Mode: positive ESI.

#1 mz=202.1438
56.9654 133
69.0704 135 C5H9+
71.0496 165 C4H7O+
81.0703 197 C6H9+
95.0493 178 C6H7O+
95.0856 285 C7H11+
97.0649 509 C6H9O+
99.0441 183 C5H7O2+
109.0650 210 C7H9O+ (C3H11NO2 lost)
111.0806 149 C7H11O+ (C3H9NO2 lost)
119.0857 163 C9H11+ (CH9NO3 lost)
123.0805 213 C8H11O+ (C2H9NO2 lost)
125.0597 352 C7H9O2+ (C3H11NO lost)
137.0177 332
137.0601 256
137.0965 135 C9H13O+ (CH7NO2 lost)
139.0755 155 C8H11O2+ (C2H9NO lost)
141.0908 192 C8H13O2+ (C2H7NO lost)
143.0704 217 C7H11O3+ (C3H9N lost)
146.0232 132
153.0314 158
155.1067 137 C9H15O2+ (CH5NO lost)
159.0309 337
165.0914 143
167.1072 144 C10H15O2+ (H2O + NH3 lost)
168.0363 999
184.1339 216 C10H18NO2+ (H2O lost)
202.1442 146 C10H20NO3+ precursor
Result: Best ion formula, uncertain: C10H20NO3+. RT = 1.3 min

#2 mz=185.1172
79.0544 161 C6H7+
81.0701 233 C6H9+
84.9599 999
85.0650 982 C5H9O+
93.0700 210 C7H9+ (C3H8O3 lost)
95.0857 159 C7H11+ (C3H6O3 lost)
97.0651 269 C6H9O+ (C4H8O2 lost)
99.0441 154 C5H7O2+ (C5H10O lost)
102.9704 219
107.0856 548 C8H11+ (C2H6O3 lost)
109.0649 739 C7H9O+ (C3H8O2 lost)
113.9639 238
117.9799 214
121.0650 148 C8H9O+ (C2H8O2 lost)
121.1014 272 C9H13+ (CH2O2 + H2O lost)
123.0806 264 C8H11O+ (C2H6O2 lost)
125.0598 476 C7H9O2+ (C3H8O lost)
125.0963 327 C8H13O+ (C2H4O2 lost)
126.0551 288
131.0858 191 C10H11+ (3 H2O lost)
133.0648 167 C9H9O+ (CH8O2 lost)
139.1117 177 C9H15O+ (CH2O2 lost)
143.9971 239
149.0964 313 C10H13O+ (2 H2O lost)
151.0756 349 C9H11O2+ (CH6O lost)
153.0549 188
167.1069 694 C10H15O2+ (H2O lost)
169.0861 184 C9H13O3+ (CH4 lost)
Result: Ion C10H17O3+, likely [M+H]+ of C10H16O3; structure open. RT = 1.3 min

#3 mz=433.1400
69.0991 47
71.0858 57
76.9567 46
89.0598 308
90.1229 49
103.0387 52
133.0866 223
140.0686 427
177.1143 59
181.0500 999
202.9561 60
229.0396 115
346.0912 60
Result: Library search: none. No confident formula. Fragments with one fitting formula: 133.0866 C6H13O3+, 103.0387 C4H7O3+, 89.0598 C4H9O2+, 71.0858 C5H11+. RT = 1.3 min

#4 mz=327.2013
73.0286 93 C3H5O2+
87.0441 96 C4H7O2+
89.0599 999 C4H9O2+
133.0861 528 C6H13O3+
177.1123 130 C8H17O4+
283.1748 165 C12H27O7+ (C2H4O lost)
287.0444 120
315.0363 57
Result: Tentatively heptaethylene glycol, OCCOCCOCCOCCOCCOCCOCCO (C14H30O8, [M+H]+). Class: Organooxygen compounds. RT = 1.4 min.
Structure candidates for C14H30O8 [M+H]+, most likely first: heptaethylene glycol, OCCOCCOCCOCCOCCOCCOCCO (58%); not listed (42%)

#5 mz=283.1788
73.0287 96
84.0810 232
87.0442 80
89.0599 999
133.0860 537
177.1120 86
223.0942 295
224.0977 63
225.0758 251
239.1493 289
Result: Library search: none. No confident formula. Fragments with one fitting formula: 89.0599 C4H9O2+, 84.0810 C5H10N+, 73.0287 C3H5O2+. RT = 1.4 min

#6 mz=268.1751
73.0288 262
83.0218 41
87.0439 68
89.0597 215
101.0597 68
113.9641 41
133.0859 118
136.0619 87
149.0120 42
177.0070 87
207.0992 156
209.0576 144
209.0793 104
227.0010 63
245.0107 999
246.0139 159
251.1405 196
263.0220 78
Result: Ion formula C11H26NO6+; adduct and structure open. This scan alone may not settle the call. RT = 1.4 min

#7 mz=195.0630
58.0657 159
73.0287 199 C3H5O2+
89.0599 999 C4H9O2+
93.0701 133 C7H9+
107.0493 68 C7H7O+ (CH5NaO3 lost)
107.0704 68 C4H11O3+ (C4HNaO lost)
107.0856 156
109.0650 48 C7H9O+ (CH3NaO3 lost)
113.9639 82
121.1011 60
131.0857 111
131.9742 45
133.0861 213
135.0441 410 C8H7O2+ (H5NaO2 lost)
135.0805 143
136.0477 48
136.0757 58
137.0597 83 C8H9O2+ (H3NaO2 lost)
138.0666 48
149.0120 117
149.0962 180
150.0910 139
151.0965 58
153.0915 64
177.0076 45
177.0911 163
178.0856 115
195.0630 838 C8H12NaO4+ precursor
Result: Best ion formula, uncertain: C8H12NaO4+. RT = 1.4 min

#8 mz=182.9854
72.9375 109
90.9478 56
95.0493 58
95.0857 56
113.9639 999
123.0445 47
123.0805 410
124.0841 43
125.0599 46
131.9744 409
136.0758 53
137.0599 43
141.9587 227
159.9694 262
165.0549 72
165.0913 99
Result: Reads as iron adduct ion (FeC5H7N2O2+). This scan alone may not settle the call. RT = 1.4 min

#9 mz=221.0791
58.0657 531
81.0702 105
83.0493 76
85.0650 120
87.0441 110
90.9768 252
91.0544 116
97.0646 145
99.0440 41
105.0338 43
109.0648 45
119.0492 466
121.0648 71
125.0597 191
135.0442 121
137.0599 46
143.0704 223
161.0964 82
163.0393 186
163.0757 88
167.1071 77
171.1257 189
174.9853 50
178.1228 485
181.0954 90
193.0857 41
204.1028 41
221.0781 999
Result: Ion C10H14NaO4+, likely [M+Na]+ of C10H14O4; structure open. RT = 1.4 min

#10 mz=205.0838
60.0449 67
61.0401 70
81.0701 113 C6H9+
84.0445 115
93.0701 100 C7H9+
99.0806 253 C6H11O+
111.0804 78 C7H11O+ (C3H3NaO2 lost)
123.0806 114 C8H11O+ (C2H3NaO2 lost)
126.0552 191
127.0750 84 C7H11O2+ (C3H3NaO lost)
128.9508 71
135.0803 65 C9H11O+ (CH3NaO2 lost)
136.0756 222
137.0599 99 C8H9O2+ (C2H5NaO lost)
138.0553 173
139.9823 81
141.0909 64 C8H13O2+ (C2HNaO lost)
147.0419 796 C7H8NaO2+ (C3H6O lost)
147.0801 77 C10H11O+ (H3NaO2 lost)
148.0451 75
151.0756 70 C9H11O2+ (CH3NaO lost)
153.0913 73 C9H13O2+ (CHNaO lost)
159.1131 75
163.9406 153
169.0862 172 C9H13O3+ (CHNa lost)
171.1015 75
181.9507 65
205.0836 999 C10H14NaO3+ precursor
Result: Best ion formula, uncertain: C10H14NaO3+. RT = 1.4 min.
Structure candidates for C10H14O3 [M+Na]+, most likely first: 2,2,6-trimethyl-7,7a-dihydro-3aH-1,3-benzodioxol-4-one, CC1=CC(=O)C2OC(C)(C)OC2C1 (5%); 2,2-dimethyl-4,4a,8,8a-tetrahydro-1,3-benzodioxin-5-one, CC1(C)OCC2C(=O)C=CCC2O1 (4%); 2,2,3a-trimethyl-4,7a-dihydro-1,3-benzodioxol-5-one, CC1(C)OC2C=CC(=O)CC2(C)O1 (3%); not listed (88%)

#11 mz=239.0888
59.0497 168 C3H7O+
73.0288 134 C3H5O2+
87.0441 42 C4H7O2+
89.0599 999 C4H9O2+
105.0336 298 C7H5O+
126.0552 40
133.0860 411 C6H13O3+
149.0602 45 C9H9O2+ (CH7NaO3 lost)
151.0965 44 C6H15O4+ (C4HNaO lost)
163.0755 284 C10H11O2+ (H5NaO3 lost)
177.1124 54
179.0706 52 C10H11O3+ (H5NaO2 lost)
195.1228 255
221.0810 80
239.0892 187 C10H16NaO5+ precursor
Result: Best ion formula, uncertain: C10H16NaO5+. This ion alone may not settle the call. RT = 1.4 min

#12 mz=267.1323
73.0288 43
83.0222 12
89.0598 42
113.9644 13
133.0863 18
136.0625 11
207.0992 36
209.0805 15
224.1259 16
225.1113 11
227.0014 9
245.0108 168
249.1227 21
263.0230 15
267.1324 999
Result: Best ion formula, uncertain: C13H19N2O4+. The call may need more than this one scan. RT = 1.4 min

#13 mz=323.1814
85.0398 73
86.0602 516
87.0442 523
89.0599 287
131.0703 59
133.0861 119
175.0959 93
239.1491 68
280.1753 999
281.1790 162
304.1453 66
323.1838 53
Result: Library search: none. Tentative formulas, best first: C13H27N2O7+ (score 0.35, explains 85%). Mass differences fit HNCO to 280.1753. Fragments with one fitting formula: 89.0599 C4H9O2+, 87.0442 C4H7O2+, 86.0602 C4H8NO+, 85.0398 C3H5N2O+. RT = 1.4 min

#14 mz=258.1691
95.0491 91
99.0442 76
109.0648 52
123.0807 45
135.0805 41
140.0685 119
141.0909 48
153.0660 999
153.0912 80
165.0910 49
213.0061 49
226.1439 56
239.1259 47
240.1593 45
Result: Best ion formula, uncertain: C13H24NO4+. This scan alone may not settle the call. Much of the strong signal is not assigned to this ion. RT = 1.4 min

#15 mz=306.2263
71.0493 117 C4H7O+
84.0808 468
85.0287 780 C4H5O2+
87.0442 820 C4H7O2+
95.0492 877 C6H7O+
97.0285 124 C5H5O2+
99.0438 120 C5H7O2+
102.0916 207
103.0391 555 C4H7O3+
113.0597 481 C6H9O2+
123.0809 121 C8H11O+
127.0390 244 C6H7O3+
130.0860 931
131.0859 135 C10H11+
135.0798 127 C9H11O+
139.0392 122 C7H7O3+
141.0919 132 C8H13O2+
149.0963 256 C10H13O+
153.0915 999 C9H13O2+
161.1337 147 C12H17+
200.1286 218
207.1386 569 C13H19O2+ (C2H13NO3 lost)
225.1122 145
225.1493 477 C13H21O3+ (C2H11NO2 lost)
235.7323 113
242.1429 124
243.1592 184 C13H23O4+ (C2H9NO lost)
265.0700 125
Result: Best ion formula, uncertain: C15H32NO5+. This scan alone may not settle the call. RT = 1.4 min

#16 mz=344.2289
87.0443 855 C4H7O2+
89.0599 594 C4H9O2+ (piece *CCOCCO)
105.0336 739 C7H5O+
106.0368 70
131.0702 66 C6H11O3+
133.0861 315 C6H13O3+ (piece *CCOCCOCCO)
137.0600 76 C8H9O2+
163.0756 999 C10H11O2+
164.0787 152
175.0967 324 C8H15O4+
177.1120 88 C8H17O4+ (piece *CCOCCOCCOCCO)
182.0274 75
263.1488 139 C12H23O6+ (C2H11NO2 lost)
327.1994 117
Result: [M+NH4]+ of C14H30O8, probably heptaethylene glycol, OCCOCCOCCOCCOCCOCCOCCO. Class: Organooxygen compounds. RT = 1.4 min.
Structure candidates for C14H30O8 [M+NH4]+, most likely first: heptaethylene glycol, OCCOCCOCCOCCOCCOCCOCCO (73%); not listed (27%)

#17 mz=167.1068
60.0449 60
70.0655 48
79.0545 78 C6H7+ (C4H8O2 lost)
81.0701 113 C6H9+ (C4H6O2 lost)
84.9599 999
85.0650 179 C5H9O+ (C5H6O lost)
91.0543 52 C7H7+ (C3H8O2 lost)
93.0700 63 C7H9+ (C3H6O2 lost)
95.0856 53 C7H11+ (C3H4O2 lost)
102.9704 207
105.0336 95 C7H5O+ (C3H10O lost)
107.0856 264 C8H11+ (C2H4O2 lost)
109.0649 304 C7H9O+ (C3H6O lost)
120.0810 47
120.9809 75
121.1012 100 C9H13+ (CH2O2 lost)
123.0805 105 C8H11O+ (C2H4O lost)
124.0853 59
125.0963 102 C8H13O+ (C2H2O lost)
125.9863 40
131.0856 79 C10H11+ (2 H2O lost)
143.9969 79
149.0963 105 C10H13O+ (H2O lost)
167.1068 157 C10H15O2+ precursor
Result: Ion C10H15O2+, likely [M+H]+ of C10H14O2; structure open. RT = 1.4 min

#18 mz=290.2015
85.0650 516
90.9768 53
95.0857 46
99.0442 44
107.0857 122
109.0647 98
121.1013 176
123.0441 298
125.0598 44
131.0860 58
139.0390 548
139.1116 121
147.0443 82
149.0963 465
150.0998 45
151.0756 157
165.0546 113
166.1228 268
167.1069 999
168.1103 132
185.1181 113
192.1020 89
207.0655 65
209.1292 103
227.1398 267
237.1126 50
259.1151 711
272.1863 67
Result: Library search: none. No confident formula. RT = 1.4 min

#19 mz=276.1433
73.0288 83 C3H5O2+
84.0810 851 C5H10N+
85.0843 47
99.0806 102 C6H11O+
101.0600 85 C5H9O2+
102.0915 273 C5H12NO+
130.0864 748 C6H12NO2+
131.0897 57
159.1019 47 C8H15O3+
189.0209 70
201.0206 62
219.0320 57
230.1390 999 C11H20NO4+ (CH2O2 lost)
231.0320 40
231.1425 144
235.0940 62
235.1692 57
241.1067 54 C12H17O5+ (H2O + NH3 lost)
249.0417 41
259.1145 57
276.1460 126 C12H22NO6+ precursor
Result: Ion C12H22NO6+, likely [M+H]+ of C12H21NO6; structure open. Class: Carboxylic acids and derivatives. RT = 1.4 min

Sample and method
Source: Homo sapiens
MS platform: Q Exactive
Study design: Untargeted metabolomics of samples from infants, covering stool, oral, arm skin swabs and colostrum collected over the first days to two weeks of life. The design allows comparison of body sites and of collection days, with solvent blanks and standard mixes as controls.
Extract: ethanol-water (9:1)
Time: day 5
Material: feces
Method: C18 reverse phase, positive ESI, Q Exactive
